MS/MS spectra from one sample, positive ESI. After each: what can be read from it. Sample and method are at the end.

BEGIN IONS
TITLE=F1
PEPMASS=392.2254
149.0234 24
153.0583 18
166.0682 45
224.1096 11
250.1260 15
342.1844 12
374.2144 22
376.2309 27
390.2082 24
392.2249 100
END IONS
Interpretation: Tentative composition C22H34NO3S+. (p = 0.77). RT = 10.9 min.
Peak assignments: 149.0234 C8H5O3+; 250.1260 C14H20NOS+; 374.2144 C22H32NO2S+ loss of H2O; 392.2249 C22H34NO3S+ (precursor)

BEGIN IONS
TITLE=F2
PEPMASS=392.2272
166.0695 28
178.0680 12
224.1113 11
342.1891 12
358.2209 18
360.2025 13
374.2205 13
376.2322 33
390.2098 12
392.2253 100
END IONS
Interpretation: Tentative composition C22H34NO3S+. RT = 11.4 min

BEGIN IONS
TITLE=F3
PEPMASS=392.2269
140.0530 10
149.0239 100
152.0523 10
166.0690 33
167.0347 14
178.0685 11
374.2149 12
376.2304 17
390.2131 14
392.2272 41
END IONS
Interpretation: Tentative formulas, best first: C22H34NO3S+ 0.26. Mass differences fit H2O to 374.2149. RT = 10.3 min

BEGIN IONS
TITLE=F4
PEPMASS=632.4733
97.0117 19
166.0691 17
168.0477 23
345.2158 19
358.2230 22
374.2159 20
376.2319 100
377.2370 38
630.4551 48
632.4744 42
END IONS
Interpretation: No confident match or formula. RT = 11.3 min

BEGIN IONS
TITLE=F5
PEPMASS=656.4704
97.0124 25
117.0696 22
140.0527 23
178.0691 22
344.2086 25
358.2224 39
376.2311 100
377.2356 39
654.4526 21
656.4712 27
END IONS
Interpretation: Fragments with one fitting formula: 117.0696 C9H9+. RT = 11.3 min

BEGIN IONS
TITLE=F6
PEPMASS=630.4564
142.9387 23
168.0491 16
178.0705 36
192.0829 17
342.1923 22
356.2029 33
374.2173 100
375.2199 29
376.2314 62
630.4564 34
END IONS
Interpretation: No confident match or formula. RT = 11.6 min

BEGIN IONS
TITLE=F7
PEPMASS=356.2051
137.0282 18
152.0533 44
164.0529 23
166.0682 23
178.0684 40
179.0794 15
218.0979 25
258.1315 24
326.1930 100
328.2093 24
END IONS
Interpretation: Tentative formulas, best first: C22H30NOS+ 0.20. Mass differences fit CO to 328.2093, CH2O to 326.1930. RT = 12.1 min

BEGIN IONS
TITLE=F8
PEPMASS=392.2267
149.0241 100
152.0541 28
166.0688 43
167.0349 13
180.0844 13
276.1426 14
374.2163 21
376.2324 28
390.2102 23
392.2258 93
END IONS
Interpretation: Mass differences fit H2O to 374.2163. RT = 10.4 min

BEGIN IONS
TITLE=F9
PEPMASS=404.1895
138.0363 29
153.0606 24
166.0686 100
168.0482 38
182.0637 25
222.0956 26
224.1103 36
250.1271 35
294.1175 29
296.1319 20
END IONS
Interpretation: Tentative formulas, best first: C22H30NO4S+ 0.60. If right, neutral C22H29NO4S, [M+H]+. Under C22H30NO4S+: fragments: 296.1319 C15H22NO3S+, 294.1175 C15H20NO3S+, 250.1271 C14H20NOS+, 222.0956 C12H16NOS+, 182.0637 C9H12NOS+. RT = 10.3 min

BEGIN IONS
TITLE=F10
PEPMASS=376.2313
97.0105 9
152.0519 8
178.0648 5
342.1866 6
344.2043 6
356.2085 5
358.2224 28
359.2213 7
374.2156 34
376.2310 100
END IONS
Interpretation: Mass differences fit CH4O to 344.2043. RT = 10.5 min

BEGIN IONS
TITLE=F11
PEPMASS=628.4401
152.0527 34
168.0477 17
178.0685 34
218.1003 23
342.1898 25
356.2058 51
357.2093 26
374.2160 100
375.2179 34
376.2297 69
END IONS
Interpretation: Unknown. RT = 11.3 min

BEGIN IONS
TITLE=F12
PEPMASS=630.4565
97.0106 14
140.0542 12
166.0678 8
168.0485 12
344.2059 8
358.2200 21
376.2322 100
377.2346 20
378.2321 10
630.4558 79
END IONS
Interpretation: Not annotated. RT = 10.4 min

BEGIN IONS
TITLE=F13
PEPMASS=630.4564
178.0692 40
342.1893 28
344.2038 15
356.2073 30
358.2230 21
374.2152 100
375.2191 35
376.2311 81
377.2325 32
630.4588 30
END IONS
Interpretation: Unknown. RT = 11.6 min

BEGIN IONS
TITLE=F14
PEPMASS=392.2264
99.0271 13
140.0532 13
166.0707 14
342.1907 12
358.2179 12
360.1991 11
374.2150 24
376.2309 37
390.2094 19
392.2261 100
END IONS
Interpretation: Tentative formulas, best first: C22H34NO3S+ 0.63. Under C22H34NO3S+: fragments: 374.2150 C22H32NO2S+, 360.1991 C21H30NO2S+, 342.1907 C21H28NOS+, 99.0271 C5H7S+. Mass differences fit H2O to 374.2150, CH4O to 360.1991. RT = 12.5 min

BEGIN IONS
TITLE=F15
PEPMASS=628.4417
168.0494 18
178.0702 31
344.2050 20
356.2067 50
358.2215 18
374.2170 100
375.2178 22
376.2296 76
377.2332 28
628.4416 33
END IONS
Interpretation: Unassigned. RT = 11.3 min

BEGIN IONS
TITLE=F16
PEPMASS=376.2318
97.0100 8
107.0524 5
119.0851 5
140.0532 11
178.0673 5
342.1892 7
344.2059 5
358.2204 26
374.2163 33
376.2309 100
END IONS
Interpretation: Tentative formulas, best first: C22H34NO2S+ 0.12. Mass differences fit H2O to 358.2204, CH4O to 344.2059. Fragments with one fitting formula: 119.0851 C9H11+. RT = 11.0 min

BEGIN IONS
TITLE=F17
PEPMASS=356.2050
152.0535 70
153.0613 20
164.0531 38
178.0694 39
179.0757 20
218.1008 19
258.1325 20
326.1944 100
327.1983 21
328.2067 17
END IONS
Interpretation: Tentative formulas, best first: C22H30NOS+ 0.42. Mass differences fit CH2O to 326.1944. RT = 10.4 min

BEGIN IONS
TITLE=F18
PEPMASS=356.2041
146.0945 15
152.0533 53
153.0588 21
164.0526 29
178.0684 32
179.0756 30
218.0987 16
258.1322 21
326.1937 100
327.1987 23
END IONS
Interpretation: Tentative formulas, best first: C22H30NOS+ 0.29. Mass differences fit CH2O to 326.1937. RT = 10.9 min

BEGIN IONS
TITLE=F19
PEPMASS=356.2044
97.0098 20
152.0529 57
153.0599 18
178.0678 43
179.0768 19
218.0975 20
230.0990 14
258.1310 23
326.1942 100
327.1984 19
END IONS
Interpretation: Tentative formulas, best first: C22H30NOS+ 0.43. Mass differences fit CH2O to 326.1942. RT = 10.9 min

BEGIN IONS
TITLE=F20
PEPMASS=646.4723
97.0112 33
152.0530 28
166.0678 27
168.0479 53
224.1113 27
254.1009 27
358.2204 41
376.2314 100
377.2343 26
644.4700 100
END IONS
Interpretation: Unknown. RT = 10.9 min

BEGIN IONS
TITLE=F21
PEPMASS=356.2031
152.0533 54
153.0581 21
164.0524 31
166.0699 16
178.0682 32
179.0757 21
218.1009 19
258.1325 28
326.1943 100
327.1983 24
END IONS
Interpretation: Tentative formulas, best first: C22H30NOS+ 0.13. RT = 10.6 min

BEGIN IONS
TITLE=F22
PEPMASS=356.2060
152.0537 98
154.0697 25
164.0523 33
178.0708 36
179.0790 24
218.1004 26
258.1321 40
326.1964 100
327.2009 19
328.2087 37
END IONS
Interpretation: Mass differences fit CH2O to 326.1964. RT = 11.5 min

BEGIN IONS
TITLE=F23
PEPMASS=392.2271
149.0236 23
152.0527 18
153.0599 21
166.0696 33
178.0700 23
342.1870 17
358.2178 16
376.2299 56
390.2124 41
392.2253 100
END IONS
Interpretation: Tentative composition C22H34NO3S+. RT = 11.9 min

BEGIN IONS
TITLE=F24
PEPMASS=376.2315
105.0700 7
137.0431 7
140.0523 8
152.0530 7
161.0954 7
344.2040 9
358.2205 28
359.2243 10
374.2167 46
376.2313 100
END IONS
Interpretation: Tentative composition C22H34NO2S+. (p = 0.56). RT = 12.1 min.
Peak assignments: 105.0700 C8H9+; 161.0954 C11H13O+; 344.2040 C21H30NOS+ loss of CH4O; 358.2205 C22H32NOS+ loss of H2O; 376.2313 C22H34NO2S+ (precursor)

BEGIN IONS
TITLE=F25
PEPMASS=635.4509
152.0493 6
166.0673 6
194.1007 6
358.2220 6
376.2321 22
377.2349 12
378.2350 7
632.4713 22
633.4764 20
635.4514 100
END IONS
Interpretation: Tentative composition C35H64NaO8+. A better scan would help confirm this. RT = 11.2 min

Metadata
Species: Cyanobacteria
Acquired on: maXis
Study design: A library of fractions from cyanobacterial collections was profiled by LC-MS/MS for natural product discovery on plates 32, 33 and 34. Runs are fractions of different collections plus solvent blanks; no experimental groups are compared.
Study: Cyanobacteria Plate 32 33 34
MassIVE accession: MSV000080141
